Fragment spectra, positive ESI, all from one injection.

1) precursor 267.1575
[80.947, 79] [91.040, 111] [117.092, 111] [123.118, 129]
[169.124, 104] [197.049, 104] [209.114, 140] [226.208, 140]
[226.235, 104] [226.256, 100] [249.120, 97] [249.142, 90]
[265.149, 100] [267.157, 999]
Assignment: Tentative composition C13H24NaO4+. This scan alone may not settle the call. Observed at 9.6 min.

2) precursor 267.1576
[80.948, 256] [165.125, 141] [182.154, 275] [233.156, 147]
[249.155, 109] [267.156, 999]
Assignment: Tentative composition C15H23O4+. This scan alone may not settle the call. Observed at 9.6 min.

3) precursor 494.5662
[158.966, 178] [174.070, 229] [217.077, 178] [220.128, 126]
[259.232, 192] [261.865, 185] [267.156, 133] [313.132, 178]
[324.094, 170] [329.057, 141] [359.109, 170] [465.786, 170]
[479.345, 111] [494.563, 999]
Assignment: Tentative composition C34H72N+. This scan alone may not settle the call. Much of the strong signal is not assigned to this ion. Observed at 9.7 min.

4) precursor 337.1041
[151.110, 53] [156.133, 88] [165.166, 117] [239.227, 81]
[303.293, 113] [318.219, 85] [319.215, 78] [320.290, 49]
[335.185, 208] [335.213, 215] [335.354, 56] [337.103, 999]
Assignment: Tentative composition C18H18NaO5+. This ion alone may not settle the call. Observed at 9.0 min.

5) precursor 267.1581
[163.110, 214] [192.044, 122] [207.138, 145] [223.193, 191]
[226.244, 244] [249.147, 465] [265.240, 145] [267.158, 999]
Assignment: Tentative composition C15H23O4+. Estimated probability 0.65. Observed at 9.1 min.
Structure candidates for C15H22O4 [M+H]+, most likely first: CC1=COC2OC3(C)CCC4C(C)CCC1C24OO3 (0.43) | C=C1COC2OC3(C)CCC4C(C)CCC1C24OO3 (0.06) | other (0.51)
Assigned peaks: m/z 163.110 C11H15O+ | m/z 207.138 C13H19O2+ | m/z 249.147 C15H21O3+ | m/z 267.158 C15H23O4+ (precursor)

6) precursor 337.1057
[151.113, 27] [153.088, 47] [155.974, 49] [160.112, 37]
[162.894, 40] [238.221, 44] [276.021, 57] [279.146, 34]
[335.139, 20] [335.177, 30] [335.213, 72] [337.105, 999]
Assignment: Tentative composition C18H18NaO5+. This ion alone may not settle the call. Observed at 9.3 min.

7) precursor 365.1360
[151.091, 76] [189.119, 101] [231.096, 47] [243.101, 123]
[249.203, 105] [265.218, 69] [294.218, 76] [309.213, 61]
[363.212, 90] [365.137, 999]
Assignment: Tentative composition C20H22NaO5+. This ion alone may not settle the call. Observed at 9.4 min.

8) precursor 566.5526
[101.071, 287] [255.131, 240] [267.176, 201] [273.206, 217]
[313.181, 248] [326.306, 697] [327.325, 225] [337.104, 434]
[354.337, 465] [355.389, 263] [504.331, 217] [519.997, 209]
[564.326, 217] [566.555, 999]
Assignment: Fragments with one fitting formula: 101.071 C4H9N2O+. Observed at 9.1 min.

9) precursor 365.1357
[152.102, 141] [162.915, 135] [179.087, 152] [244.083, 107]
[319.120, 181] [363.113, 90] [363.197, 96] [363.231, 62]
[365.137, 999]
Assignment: Tentative composition C20H22NaO5+. This ion alone may not settle the call. Observed at 9.5 min.

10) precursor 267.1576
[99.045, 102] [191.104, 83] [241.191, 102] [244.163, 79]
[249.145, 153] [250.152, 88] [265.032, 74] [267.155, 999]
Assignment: Tentative composition C13H24NaO4+. This scan alone may not settle the call. Estimated probability 0.73. Observed at 9.7 min.
Assigned peaks: m/z 99.045 C5H7O2+ | m/z 191.104 C10H16NaO2+ | m/z 249.145 C13H22NaO3+ | m/z 267.155 C13H24NaO4+ (precursor)

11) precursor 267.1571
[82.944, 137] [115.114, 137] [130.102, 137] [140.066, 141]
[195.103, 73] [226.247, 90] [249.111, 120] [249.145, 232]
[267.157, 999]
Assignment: Tentative composition C13H24NaO4+. This scan alone may not settle the call. Observed at 9.8 min.

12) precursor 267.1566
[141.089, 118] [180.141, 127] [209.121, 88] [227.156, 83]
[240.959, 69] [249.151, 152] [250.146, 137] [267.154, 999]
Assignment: Tentative composition C13H24NaO4+. This scan alone may not settle the call. Observed at 9.7 min.

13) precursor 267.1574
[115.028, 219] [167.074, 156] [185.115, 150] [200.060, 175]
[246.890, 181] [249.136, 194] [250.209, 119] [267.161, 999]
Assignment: Tentative composition C15H23O4+. This scan alone may not settle the call. Much of the strong signal is not assigned to this ion. Observed at 9.0 min.

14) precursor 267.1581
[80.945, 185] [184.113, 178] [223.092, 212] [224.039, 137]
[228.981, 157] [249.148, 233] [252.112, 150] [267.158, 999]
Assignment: Tentative composition C15H23O4+. This scan alone may not settle the call. Observed at 9.3 min.

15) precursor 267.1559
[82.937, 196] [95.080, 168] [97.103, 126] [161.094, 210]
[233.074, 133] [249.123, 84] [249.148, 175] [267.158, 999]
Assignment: Tentative composition C13H24NaO4+. This scan alone may not settle the call. Observed at 9.8 min.

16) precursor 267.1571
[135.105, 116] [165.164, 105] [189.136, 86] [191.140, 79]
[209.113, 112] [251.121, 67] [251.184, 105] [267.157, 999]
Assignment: Tentative composition C15H23O4+. This scan alone may not settle the call. Observed at 9.5 min.

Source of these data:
Instrument: maXis
Method: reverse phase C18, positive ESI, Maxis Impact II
Run type: blank
Dataset: Lululemon clothes study
MassIVE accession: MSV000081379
